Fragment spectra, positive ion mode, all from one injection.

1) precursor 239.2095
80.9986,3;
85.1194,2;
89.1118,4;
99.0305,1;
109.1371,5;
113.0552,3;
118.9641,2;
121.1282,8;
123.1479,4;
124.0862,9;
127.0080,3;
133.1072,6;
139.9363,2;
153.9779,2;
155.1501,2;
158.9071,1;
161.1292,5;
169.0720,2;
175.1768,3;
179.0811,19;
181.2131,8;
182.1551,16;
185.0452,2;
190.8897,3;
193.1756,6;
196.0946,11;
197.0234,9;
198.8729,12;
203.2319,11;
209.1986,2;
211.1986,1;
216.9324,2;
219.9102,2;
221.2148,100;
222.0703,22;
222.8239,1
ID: Ion formula C14H27N2O+; adduct and structure open. This scan alone may not settle the call. Much of the strong signal is not assigned to this ion. Eluted at 60 s.

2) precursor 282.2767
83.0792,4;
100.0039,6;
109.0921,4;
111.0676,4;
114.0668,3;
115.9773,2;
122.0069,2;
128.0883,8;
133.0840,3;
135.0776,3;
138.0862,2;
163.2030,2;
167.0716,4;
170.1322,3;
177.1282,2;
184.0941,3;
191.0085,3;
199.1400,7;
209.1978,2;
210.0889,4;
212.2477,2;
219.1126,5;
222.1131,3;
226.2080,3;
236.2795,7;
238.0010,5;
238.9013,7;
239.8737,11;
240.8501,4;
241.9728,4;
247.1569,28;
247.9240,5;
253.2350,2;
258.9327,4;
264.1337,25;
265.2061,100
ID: Best ion formula, uncertain: C18H36NO+. Much of the strong signal is not assigned to this ion. Eluted at 61 s.

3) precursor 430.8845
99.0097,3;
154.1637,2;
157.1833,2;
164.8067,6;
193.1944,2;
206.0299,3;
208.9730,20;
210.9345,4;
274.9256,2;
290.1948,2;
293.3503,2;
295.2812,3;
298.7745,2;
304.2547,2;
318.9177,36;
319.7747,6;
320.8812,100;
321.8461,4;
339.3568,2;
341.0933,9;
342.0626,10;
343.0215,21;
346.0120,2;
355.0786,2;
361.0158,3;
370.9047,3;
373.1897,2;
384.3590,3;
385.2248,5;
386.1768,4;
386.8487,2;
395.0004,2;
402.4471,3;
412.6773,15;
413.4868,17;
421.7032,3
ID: Likely inorganic or metal-containing ion. This scan alone may not settle the call. (p = 0.78). Eluted at 67 s.

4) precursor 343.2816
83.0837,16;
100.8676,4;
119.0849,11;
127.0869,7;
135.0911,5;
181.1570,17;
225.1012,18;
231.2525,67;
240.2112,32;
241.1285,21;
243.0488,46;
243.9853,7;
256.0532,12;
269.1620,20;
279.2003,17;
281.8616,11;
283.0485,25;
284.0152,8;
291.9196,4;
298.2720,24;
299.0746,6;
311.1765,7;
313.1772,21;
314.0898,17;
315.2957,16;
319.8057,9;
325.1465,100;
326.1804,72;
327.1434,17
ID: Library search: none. No confident formula. Low-mass fragments fit 135.0911 C8H11N2+, 119.0849 C9H11+. Eluted at 68 s.

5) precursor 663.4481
197.1692,5;
378.7112,6;
380.2912,5;
401.6637,6;
407.8493,5;
439.2004,11 <C26H32O4P+>;
495.2616,100 <C30H40O4P+ loss of C12H24>;
503.0978,5;
515.9514,5;
523.3828,6;
551.3231,59 <C34H48O4P+ loss of C8H16>;
580.0333,6;
607.3819,12
ID: [M+H]+ of C42H63O4P; probably Tris(2,4-di-tert-butylphenyl)phosphate, CC(C)(C)c1ccc(OP(=O)(Oc2ccc(C(C)(C)C)cc2C(C)(C)C)Oc2ccc(C(C)(C)C)cc2C(C)(C)C)c(C(C)(C)C)c1 or a near isomer. (p = 0.74). Eluted at 69 s.
Structure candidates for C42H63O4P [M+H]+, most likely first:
- Tris(2,4-di-tert-butylphenyl)phosphate, CC(C)(C)c1ccc(OP(=O)(Oc2ccc(C(C)(C)C)cc2C(C)(C)C)Oc2ccc(C(C)(C)C)cc2C(C)(C)C)c(C(C)(C)C)c1 (0.39)
- tris(3,5-ditert-butylphenyl) phosphate, CC(C)(C)c1cc(OP(=O)(Oc2cc(C(C)(C)C)cc(C(C)(C)C)c2)Oc2cc(C(C)(C)C)cc(C(C)(C)C)c2)cc(C(C)(C)C)c1 (0.04)
- none of these (0.57)

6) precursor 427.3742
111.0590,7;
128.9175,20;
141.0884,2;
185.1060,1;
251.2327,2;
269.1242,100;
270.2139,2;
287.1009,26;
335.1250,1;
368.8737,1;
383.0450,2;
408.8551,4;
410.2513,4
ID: Ion formula C26H51O4+; adduct and structure open. This scan alone may not settle the call. Much of the strong signal is not assigned to this ion. Eluted at 84 s.

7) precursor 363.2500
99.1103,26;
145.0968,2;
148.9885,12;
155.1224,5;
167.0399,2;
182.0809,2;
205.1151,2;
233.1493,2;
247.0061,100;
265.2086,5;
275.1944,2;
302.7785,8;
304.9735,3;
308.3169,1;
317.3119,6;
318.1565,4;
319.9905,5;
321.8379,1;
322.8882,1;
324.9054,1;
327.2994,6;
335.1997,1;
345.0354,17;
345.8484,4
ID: Best ion formula, uncertain: C22H35O4+. This scan alone may not settle the call. Much of the strong signal is not assigned to this ion. Eluted at 90 s.

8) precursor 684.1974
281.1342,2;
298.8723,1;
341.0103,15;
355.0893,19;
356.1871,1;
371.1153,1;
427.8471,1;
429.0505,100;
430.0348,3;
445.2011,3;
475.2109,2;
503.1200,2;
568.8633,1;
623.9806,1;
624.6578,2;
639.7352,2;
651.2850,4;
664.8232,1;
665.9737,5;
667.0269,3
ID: Likely siloxane background ion. This scan alone may not settle the call. (p = 0.93). Eluted at 91 s.

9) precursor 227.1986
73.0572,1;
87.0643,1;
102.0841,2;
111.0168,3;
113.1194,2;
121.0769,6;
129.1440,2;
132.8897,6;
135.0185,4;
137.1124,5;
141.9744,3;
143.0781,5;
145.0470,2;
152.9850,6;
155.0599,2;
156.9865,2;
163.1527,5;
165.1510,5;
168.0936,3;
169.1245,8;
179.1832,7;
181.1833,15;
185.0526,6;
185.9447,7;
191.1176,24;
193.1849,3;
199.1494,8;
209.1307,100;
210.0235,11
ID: Ion formula C14H27O2+; adduct and structure open. This scan alone may not settle the call. Much of the strong signal is not assigned to this ion. Eluted at 111 s.

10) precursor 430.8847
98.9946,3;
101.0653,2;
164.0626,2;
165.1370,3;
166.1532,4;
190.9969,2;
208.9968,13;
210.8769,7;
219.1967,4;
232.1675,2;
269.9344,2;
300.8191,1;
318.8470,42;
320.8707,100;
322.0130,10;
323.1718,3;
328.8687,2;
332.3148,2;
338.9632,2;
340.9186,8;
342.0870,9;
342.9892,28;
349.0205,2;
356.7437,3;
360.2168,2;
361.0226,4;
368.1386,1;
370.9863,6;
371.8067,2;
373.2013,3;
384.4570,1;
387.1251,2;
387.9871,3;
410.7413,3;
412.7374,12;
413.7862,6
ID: Likely inorganic or metal-containing ion. This scan alone may not settle the call. (p = 0.78). Eluted at 129 s.

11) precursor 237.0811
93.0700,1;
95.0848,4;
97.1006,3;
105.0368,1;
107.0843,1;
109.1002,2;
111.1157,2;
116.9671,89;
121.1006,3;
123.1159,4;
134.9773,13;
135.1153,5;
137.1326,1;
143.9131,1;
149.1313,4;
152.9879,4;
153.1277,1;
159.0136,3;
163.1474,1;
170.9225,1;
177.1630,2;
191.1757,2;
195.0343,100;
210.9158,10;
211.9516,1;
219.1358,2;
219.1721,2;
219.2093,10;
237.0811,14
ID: Reads as calcium adduct ion (CaC8H21O3S+). (p = 0.93). Eluted at 130 s.

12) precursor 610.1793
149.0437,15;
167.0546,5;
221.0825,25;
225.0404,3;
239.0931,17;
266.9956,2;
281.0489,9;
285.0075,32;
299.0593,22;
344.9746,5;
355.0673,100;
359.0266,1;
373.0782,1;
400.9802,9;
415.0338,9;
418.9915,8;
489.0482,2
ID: Likely siloxane background ion. (p = 0.95). Eluted at 142 s.

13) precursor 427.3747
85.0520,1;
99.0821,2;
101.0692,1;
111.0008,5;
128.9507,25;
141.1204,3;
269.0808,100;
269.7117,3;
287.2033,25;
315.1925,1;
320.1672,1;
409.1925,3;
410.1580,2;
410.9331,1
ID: Ion formula C26H51O4+; adduct and structure open. This scan alone may not settle the call. Much of the strong signal is not assigned to this ion. Eluted at 146 s.

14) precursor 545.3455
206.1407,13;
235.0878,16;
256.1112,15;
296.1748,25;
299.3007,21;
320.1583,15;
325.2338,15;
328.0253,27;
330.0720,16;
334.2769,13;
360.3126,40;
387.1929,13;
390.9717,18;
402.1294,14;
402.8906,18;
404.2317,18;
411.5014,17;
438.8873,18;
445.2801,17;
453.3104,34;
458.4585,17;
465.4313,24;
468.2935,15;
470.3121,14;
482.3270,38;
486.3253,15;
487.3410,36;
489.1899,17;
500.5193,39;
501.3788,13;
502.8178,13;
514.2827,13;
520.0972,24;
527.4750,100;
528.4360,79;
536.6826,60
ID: Best ion formula, uncertain: C31H50N2O4P+. Another ion of the same compound would help confirm this. Much of the strong signal is not assigned to this ion. Eluted at 153 s.

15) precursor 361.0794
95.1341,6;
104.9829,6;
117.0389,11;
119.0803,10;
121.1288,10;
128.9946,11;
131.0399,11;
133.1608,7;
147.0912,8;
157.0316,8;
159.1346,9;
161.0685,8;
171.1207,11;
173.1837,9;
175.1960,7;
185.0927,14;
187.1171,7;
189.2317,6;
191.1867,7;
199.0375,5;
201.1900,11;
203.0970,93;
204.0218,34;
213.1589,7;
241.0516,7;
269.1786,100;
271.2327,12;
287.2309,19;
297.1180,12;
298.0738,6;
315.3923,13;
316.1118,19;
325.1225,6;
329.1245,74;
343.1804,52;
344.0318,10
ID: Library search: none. No confident formula. Low-mass fragments fit 147.0912 C9H11N2+, 119.0803 C4H11N2O2+. Eluted at 157 s.

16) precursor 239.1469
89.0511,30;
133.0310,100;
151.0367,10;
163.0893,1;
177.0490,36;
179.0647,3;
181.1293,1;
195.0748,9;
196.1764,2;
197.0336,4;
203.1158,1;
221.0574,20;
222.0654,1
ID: Ion formula C10H23O6+; adduct and structure open. This scan alone may not settle the call. Much of the strong signal is not assigned to this ion. Eluted at 173 s.

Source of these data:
Sample origin: Mus musculus
Strain: C57BL/6J
Method: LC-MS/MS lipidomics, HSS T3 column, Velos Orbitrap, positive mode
Material: lung
Dataset: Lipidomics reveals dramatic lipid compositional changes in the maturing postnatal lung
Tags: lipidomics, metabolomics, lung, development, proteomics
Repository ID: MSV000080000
